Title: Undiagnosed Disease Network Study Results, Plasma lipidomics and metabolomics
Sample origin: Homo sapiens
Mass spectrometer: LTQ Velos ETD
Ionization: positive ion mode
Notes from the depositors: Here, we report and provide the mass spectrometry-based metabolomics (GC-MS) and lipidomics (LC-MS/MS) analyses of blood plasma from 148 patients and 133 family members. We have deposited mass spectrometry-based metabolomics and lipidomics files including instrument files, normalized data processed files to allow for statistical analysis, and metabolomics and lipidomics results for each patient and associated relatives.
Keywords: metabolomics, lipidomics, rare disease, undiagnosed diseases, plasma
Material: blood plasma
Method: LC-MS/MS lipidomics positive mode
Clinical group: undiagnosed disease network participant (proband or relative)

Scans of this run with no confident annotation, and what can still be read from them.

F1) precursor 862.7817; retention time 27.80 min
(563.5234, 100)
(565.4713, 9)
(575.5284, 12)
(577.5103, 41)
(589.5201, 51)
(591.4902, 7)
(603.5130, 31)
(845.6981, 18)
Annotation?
Composition C54H104NO6+; not identified further.

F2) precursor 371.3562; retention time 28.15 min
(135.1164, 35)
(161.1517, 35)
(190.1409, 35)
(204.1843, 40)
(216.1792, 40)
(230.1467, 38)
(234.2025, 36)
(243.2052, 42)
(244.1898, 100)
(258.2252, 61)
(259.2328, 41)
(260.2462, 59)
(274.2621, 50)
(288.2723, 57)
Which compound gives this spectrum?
By mass alone: 135.1164 C10H15+.

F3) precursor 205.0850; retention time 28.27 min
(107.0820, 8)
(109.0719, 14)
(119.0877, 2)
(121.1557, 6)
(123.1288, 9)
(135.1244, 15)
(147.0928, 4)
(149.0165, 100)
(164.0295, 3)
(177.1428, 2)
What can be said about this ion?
Ion formula probably C12H13O3+. A better scan would help confirm this. Much of the strong signal is not assigned to this ion.

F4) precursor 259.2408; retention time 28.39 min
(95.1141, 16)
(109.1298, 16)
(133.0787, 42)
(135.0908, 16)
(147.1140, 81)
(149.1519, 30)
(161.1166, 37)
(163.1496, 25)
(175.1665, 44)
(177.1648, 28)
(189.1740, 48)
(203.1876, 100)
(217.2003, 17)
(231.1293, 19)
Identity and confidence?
Composition C19H31+; not identified further. A better scan would help confirm this. Much of the strong signal is not assigned to this ion.

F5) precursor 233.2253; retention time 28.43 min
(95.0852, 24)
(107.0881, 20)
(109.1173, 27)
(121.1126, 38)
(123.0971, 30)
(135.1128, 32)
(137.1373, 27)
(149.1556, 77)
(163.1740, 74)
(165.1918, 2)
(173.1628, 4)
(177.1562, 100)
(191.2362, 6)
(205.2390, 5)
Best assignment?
By mass alone: 95.0852 C7H11+.

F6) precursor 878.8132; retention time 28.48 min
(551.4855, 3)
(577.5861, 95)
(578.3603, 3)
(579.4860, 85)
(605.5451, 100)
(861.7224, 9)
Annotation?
Ion formula probably C55H108NO6+.

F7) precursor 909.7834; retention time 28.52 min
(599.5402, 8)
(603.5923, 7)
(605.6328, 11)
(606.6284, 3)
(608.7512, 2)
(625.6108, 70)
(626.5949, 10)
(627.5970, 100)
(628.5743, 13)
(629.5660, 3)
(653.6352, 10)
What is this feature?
Composition C57H106NaO6+; not identified further. A better scan would help confirm this.

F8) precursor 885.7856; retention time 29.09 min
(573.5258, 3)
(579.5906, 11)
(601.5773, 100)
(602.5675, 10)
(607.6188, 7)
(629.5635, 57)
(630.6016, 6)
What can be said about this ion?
C55H106NaO6+; most likely C55H106O6 as [M+Na]+. No structure assigned. Likely class: Glycerolipids. A better scan would help confirm this.
